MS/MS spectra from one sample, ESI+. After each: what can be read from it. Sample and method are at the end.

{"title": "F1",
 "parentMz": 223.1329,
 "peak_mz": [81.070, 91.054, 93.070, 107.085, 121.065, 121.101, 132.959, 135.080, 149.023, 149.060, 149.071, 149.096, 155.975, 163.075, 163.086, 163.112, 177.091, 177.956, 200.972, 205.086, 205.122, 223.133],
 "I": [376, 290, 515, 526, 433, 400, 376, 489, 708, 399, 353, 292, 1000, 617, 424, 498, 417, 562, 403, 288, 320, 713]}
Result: Losses from the precursor: H2O to 205.122, C2H6O to 177.091, C2H4O2 to 163.112. The ion is C13H19O3+. Confidence 0.99. RT 900 s.

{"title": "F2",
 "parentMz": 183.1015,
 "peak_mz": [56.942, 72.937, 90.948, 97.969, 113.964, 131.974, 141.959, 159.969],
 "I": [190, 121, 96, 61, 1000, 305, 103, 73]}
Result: Reads as inorganic or metal-containing ion. Confidence 0.80. RT 900 s.

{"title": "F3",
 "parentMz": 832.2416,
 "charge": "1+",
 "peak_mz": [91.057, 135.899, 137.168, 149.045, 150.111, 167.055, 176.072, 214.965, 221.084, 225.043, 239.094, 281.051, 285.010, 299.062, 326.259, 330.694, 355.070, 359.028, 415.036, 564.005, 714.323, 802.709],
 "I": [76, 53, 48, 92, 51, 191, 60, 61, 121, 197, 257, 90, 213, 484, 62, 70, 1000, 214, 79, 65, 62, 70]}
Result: Reads as siloxane background ion. Confidence 0.95. RT 943 s.

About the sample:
Acquired on: Orbitrap Fusion Lumos
Preparation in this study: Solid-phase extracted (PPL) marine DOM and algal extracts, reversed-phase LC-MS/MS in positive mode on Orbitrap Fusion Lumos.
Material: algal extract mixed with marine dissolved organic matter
Method: positive mode, MS2, Orbitrap Fusion Lumos
Dataset: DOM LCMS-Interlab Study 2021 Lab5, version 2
